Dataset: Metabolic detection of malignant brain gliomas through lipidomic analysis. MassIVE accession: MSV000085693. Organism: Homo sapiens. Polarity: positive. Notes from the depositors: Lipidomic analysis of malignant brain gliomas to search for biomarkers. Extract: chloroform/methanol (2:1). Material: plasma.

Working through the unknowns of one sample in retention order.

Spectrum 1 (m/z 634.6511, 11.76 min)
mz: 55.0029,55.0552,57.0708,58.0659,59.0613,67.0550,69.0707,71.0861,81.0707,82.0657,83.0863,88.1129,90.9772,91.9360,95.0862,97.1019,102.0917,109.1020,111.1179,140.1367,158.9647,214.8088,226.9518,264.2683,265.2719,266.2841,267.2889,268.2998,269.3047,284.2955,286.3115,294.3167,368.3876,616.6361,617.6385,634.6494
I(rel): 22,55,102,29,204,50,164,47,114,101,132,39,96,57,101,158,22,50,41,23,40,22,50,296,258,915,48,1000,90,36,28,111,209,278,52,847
annotation: -,C4H7+,C4H9+,-,-,C5H7+,C5H9+,C5H11+,C6H9+,C5H8N+,C6H11+,-,-,-,C7H11+,C7H13+,-,C8H13+,C8H15+,-,-,-,-,C18H34N+,-,C18H36N+,-,C18H38N+,-,-,-,C20H40N+,-,-,-,C42H84NO2+ precursor
Call: C42H84NO2+; most likely C42H83NO2 as [M+H]+. No structure assigned. Estimated probability 0.82.
Candidates for C42H83NO2 [M+H]+, with the chance of each: N-[(2S,3R)-3-hydroxyoctadecan-2-yl]tetracos-15-enamide, CCCCCCCCC=CCCCCCCCCCCCCCC(=O)NC(C)C(O)CCCCCCCCCCCCCCC (15%); CCCCCCCCC=CCCCCCCCCCCCCCC(=O)NCCCCCCCCCCCCCCCCCCO (in silico) (7%); other (78%)

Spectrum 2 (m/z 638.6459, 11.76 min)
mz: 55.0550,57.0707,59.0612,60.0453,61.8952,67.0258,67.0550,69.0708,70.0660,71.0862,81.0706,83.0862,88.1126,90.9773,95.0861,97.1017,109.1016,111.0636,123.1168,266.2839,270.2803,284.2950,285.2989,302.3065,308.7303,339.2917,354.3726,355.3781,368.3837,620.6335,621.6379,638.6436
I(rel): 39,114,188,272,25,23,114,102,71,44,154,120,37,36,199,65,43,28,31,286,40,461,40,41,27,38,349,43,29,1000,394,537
annotation: -,C4H9+,-,C2H6NO+,-,-,C5H7+,C5H9+,C4H8N+,C5H11+,C6H9+,C6H11+,-,-,C7H11+,C7H13+,C8H13+,-,-,C18H36N+,C17H36NO+,C18H38NO+,-,C18H40NO2+,-,-,C23H48NO+,-,-,C41H82NO2+ (loss of H2O),-,C41H84NO3+ precursor
Call: Tentatively the lipid Cer 41:0;O2 (C41H83NO3, [M+H]+). Estimated probability 0.62.

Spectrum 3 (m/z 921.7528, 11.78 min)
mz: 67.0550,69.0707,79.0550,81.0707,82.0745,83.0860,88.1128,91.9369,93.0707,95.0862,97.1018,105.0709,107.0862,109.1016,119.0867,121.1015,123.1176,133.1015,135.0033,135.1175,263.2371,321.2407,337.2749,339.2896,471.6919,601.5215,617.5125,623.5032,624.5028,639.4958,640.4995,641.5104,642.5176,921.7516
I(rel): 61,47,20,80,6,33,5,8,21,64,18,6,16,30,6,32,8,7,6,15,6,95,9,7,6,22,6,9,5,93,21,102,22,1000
annotation: C5H7+,C5H9+,C6H7+,C6H9+,-,C6H11+,-,-,C7H9+,C7H11+,C7H13+,C8H9+,C8H11+,C8H13+,C9H11+,C9H13+,C9H15+,C10H13+,-,C10H15+,-,C18H34NaO3+,C21H37O3+,-,-,-,C37H70NaO5+,-,-,C39H68NaO5+,-,-,-,C57H102NaO7+ precursor
Call: Ion formula C57H102NaO7+; adduct and structure open. Likely class: Glycerolipids. Estimated probability 0.93.

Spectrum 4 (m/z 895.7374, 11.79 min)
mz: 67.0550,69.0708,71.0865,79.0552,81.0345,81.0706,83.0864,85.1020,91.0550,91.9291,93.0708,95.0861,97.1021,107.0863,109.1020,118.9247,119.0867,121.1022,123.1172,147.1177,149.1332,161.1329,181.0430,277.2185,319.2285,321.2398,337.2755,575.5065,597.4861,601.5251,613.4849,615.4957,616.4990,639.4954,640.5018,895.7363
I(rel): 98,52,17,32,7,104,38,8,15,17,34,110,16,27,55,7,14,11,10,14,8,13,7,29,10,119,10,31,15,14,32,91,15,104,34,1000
annotation: C5H7+,C5H9+,C5H11+,C6H7+,C5H5O+,C6H9+,C6H11+,C6H13+,C7H7+,-,C7H9+,C7H11+,C7H13+,C8H11+,C8H13+,-,C9H11+,C9H13+,C9H15+,C11H15+,C11H17+,C12H17+,-,C18H29O2+,C20H31O3+,C18H34NaO3+,C21H37O3+,-,C37H66NaO4+,-,-,C37H68NaO5+,-,C39H68NaO5+,-,C55H100NaO7+ precursor
Call: Tentative composition C55H100NaO7+.

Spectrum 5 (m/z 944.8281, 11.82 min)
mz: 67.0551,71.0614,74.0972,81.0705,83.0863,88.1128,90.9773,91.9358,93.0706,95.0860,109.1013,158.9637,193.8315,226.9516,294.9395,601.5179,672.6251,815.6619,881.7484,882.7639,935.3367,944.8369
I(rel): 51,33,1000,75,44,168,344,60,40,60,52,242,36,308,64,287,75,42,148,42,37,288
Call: Low-mass fragments fit 109.1013 C8H13+, 95.0860 C7H11+, 88.1128 C5H14N+, 81.0705 C6H9+, 74.0972 C4H12N+, 67.0551 C5H7+. Formula: undetermined. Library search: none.

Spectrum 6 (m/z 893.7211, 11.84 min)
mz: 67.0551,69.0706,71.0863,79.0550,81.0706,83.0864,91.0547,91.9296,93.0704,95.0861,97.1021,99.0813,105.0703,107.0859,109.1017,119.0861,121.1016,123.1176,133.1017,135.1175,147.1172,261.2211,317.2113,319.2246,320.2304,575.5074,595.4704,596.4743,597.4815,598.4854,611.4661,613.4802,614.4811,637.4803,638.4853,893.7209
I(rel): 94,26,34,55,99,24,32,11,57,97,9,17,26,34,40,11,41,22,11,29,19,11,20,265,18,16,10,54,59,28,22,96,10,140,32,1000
annotation: C5H7+,C5H9+,C5H11+,C6H7+,C6H9+,C6H11+,C7H7+,-,C7H9+,C7H11+,-,C6H11O+,C8H9+,C8H11+,C8H13+,C9H11+,C9H13+,C9H15+,C10H13+,C10H15+,C11H15+,-,-,C18H32NaO3+,-,C37H67O4+,-,-,-,-,-,C37H66NaO5+,-,C39H66NaO5+,-,C55H98NaO7+ precursor
Call: Tentative composition C55H98NaO7+.

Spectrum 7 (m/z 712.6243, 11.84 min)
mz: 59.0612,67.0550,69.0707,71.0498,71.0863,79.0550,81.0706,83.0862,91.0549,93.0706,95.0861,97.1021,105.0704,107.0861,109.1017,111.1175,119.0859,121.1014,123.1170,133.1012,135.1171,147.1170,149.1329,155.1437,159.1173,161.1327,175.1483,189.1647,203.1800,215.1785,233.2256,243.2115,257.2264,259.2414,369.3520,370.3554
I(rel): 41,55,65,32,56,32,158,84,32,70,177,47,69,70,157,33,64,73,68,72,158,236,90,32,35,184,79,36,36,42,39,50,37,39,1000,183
annotation: -,C5H7+,C5H9+,-,C5H11+,-,C6H9+,C6H11+,-,C7H9+,C7H11+,C7H13+,C8H9+,C8H11+,C8H13+,-,C9H11+,C9H13+,C9H15+,C10H13+,C10H15+,C11H15+,C11H17+,-,-,C12H17+,C13H19+,-,-,-,-,C18H27+,-,-,C27H45+,-
Call: Tentatively CCCCCCCCC=CCCCCCCCC(=O)OC(=O)OC1CCC2(C)C(=CCC3C2CCC2(C)C(C(C)CCCC(C)C)CCC32)C1 or a related isomer (C46H78O4, [M+NH4]+). Likely class: Steroids and steroid derivatives. Estimated probability 0.52.

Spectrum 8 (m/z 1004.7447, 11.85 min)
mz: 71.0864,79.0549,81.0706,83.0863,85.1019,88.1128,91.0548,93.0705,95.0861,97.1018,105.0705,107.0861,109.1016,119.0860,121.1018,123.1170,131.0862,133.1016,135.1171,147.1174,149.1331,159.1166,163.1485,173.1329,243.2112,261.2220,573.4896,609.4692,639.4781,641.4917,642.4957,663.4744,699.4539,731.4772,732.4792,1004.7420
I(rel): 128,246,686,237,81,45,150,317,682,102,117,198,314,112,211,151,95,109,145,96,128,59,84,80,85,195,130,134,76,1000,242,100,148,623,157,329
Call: Low-mass fragments fit 173.1329 C13H17+, 163.1485 C12H19+, 159.1166 C12H15+, 149.1331 C11H17+, 147.1174 C11H15+, 135.1171 C10H15+, 133.1016 C10H13+, 131.0862 C10H11+, 123.1170 C9H15+, 121.1018 C9H13+, 119.0860 C9H11+, 109.1016 C8H13+, 107.0861 C8H11+, 105.0705 C8H9+, 97.1018 C7H13+, 95.0861 C7H11+, 93.0705 C7H9+, 91.0548 C7H7+, 85.1019 C6H13+, 83.0863 C6H11+, 81.0706 C6H9+, 79.0549 C6H7+, 71.0864 C5H11+. Formula: undetermined. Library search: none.

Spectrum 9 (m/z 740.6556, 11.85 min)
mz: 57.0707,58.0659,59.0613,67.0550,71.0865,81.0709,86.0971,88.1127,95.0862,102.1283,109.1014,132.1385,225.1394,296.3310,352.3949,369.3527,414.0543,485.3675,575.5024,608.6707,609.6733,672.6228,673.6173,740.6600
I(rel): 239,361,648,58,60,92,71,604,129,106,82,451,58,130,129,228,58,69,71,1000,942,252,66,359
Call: Tentative composition C48H86NO4+. This scan alone may not settle the call.

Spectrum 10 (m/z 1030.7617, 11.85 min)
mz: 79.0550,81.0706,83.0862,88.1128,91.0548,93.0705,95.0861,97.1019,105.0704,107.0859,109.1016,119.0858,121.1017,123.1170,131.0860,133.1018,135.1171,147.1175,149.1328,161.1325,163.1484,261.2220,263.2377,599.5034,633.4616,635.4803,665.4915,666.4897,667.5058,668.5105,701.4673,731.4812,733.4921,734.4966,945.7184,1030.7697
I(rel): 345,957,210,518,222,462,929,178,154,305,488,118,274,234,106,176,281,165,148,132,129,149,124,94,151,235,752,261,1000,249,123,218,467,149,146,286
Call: Low-mass fragments fit 163.1484 C12H19+, 161.1325 C12H17+, 149.1328 C11H17+, 147.1175 C11H15+, 135.1171 C10H15+, 133.1018 C10H13+, 131.0860 C10H11+, 123.1170 C9H15+, 121.1017 C9H13+, 119.0858 C9H11+, 109.1016 C8H13+, 107.0859 C8H11+, 105.0704 C8H9+, 97.1019 C7H13+, 95.0861 C7H11+, 93.0705 C7H9+, 91.0548 C7H7+, 88.1128 C5H14N+, 83.0862 C6H11+, 81.0706 C6H9+, 79.0550 C6H7+. Often a marker: 91.0548 (benzyl or tropylium); isomers are possible. Formula: undetermined. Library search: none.

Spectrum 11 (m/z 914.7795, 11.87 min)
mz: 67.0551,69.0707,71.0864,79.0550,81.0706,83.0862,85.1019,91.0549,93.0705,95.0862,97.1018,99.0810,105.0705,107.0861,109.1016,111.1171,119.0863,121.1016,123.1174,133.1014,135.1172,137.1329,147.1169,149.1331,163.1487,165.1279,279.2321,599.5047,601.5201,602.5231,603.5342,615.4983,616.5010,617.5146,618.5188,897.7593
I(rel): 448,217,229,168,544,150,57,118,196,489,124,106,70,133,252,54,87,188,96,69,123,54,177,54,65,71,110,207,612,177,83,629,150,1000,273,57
annotation: C5H7+,C5H9+,C5H11+,C6H7+,C6H9+,C6H11+,C6H13+,C7H7+,C7H9+,C7H11+,C7H13+,C6H11O+,C8H9+,C8H11+,C8H13+,C8H15+,C9H11+,C9H13+,C9H15+,C10H13+,C10H15+,C10H17+,C11H15+,C11H17+,C12H19+,C11H17O+,C18H31O2+,C39H67O4+,C39H69O4+,-,C39H71O4+,C39H67O5+,-,C39H69O5+,-,C57H101O7+ (loss of NH3)
Call: Tentative composition C57H104NO7+.

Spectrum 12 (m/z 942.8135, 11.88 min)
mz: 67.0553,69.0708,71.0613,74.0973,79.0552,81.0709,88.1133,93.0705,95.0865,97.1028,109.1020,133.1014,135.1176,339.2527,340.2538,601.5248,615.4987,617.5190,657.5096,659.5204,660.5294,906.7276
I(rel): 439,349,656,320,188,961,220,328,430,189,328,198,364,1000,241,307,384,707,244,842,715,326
annotation: C5H7+,C5H9+,-,-,C6H7+,C6H9+,-,C7H9+,C7H11+,-,C8H13+,C10H13+,C10H15+,C20H35O4+,-,C39H69O4+,C39H67O5+,C39H69O5+,C41H69O6+,-,-,-
Call: Tentative composition C59H108NO7+. This scan alone may not settle the call. Estimated probability 0.71.

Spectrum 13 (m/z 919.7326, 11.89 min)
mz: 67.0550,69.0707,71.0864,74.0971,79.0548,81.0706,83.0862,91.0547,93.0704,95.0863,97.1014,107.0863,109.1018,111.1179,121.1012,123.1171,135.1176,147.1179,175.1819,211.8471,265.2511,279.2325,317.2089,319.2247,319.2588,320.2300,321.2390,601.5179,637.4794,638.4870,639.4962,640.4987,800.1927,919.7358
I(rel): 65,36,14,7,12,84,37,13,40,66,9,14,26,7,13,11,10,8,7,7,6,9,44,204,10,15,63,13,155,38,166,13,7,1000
annotation: C5H7+,C5H9+,C5H11+,-,C6H7+,C6H9+,C6H11+,C7H7+,C7H9+,C7H11+,C7H13+,C8H11+,C8H13+,-,C9H13+,C9H15+,C10H15+,-,-,-,-,C18H31O2+,C18H30NaO3+,C18H32NaO3+,-,-,-,C37H70NaO4+,C39H66NaO5+,C39H67NaO5+•,C39H68NaO5+,-,-,C57H100NaO7+ precursor
Call: Tentative composition C57H100NaO7+.

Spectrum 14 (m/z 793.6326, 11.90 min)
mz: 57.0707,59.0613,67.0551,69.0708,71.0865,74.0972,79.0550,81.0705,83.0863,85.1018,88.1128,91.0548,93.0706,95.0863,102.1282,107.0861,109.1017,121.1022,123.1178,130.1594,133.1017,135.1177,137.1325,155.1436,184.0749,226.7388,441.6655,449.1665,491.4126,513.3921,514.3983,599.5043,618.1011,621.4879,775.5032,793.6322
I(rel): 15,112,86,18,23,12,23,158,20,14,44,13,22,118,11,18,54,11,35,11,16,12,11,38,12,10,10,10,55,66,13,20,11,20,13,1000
annotation: C4H9+,-,C5H7+,C5H9+,C5H11+,-,C6H7+,C6H9+,C6H11+,C6H13+,-,C7H7+,C7H9+,C7H11+,-,C8H11+,C8H13+,C9H13+,C9H15+,-,C10H13+,C10H15+,C10H17+,C10H19O+,-,-,-,-,C31H55O4+,C31H54NaO4+,-,-,-,C39H66NaO4+ (loss of C10H20O2),-,C49H86NaO6+ precursor
Call: C49H86NaO6+; most likely C49H86O6 as [M+Na]+. No structure assigned. Estimated probability 0.86.

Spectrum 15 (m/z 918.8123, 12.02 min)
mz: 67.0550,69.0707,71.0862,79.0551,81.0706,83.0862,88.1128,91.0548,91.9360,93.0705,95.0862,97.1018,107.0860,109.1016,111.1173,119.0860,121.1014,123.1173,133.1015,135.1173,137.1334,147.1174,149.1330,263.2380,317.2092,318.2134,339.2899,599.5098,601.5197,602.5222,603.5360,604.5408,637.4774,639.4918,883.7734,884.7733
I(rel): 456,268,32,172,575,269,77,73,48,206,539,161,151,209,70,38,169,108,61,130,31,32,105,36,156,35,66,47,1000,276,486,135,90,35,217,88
annotation: C5H7+,C5H9+,-,C6H7+,C6H9+,C6H11+,-,C7H7+,-,C7H9+,C7H11+,C7H13+,C8H11+,C8H13+,C8H15+,-,C9H13+,C9H15+,C10H13+,C10H15+,-,-,C11H17+,-,-,-,C21H39O3+,-,C39H69O4+,-,C39H71O4+,-,-,-,C57H103O6+ (loss of H2O + NH3),C56H102NO6+ (loss of CH6O)
Call: Tentative composition C57H108NO7+.

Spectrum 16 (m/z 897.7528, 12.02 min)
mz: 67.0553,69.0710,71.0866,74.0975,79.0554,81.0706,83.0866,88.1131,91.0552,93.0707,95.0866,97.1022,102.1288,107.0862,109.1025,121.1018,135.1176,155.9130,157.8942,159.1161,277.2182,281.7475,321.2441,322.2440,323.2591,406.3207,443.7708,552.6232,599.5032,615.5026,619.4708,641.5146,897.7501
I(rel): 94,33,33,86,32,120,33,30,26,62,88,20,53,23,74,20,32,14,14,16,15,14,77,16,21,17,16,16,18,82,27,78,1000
annotation: C5H7+,C5H9+,C5H11+,-,C6H7+,C6H9+,C6H11+,-,C7H7+,C7H9+,C7H11+,C7H13+,-,C8H11+,C8H13+,C9H13+,C10H15+,-,-,-,C18H29O2+,-,C20H33O3+,-,C20H35O3+,-,-,-,-,C39H67O5+,-,C39H70NaO5+,C55H102NaO7+ precursor
Call: Tentative composition C55H102NaO7+.
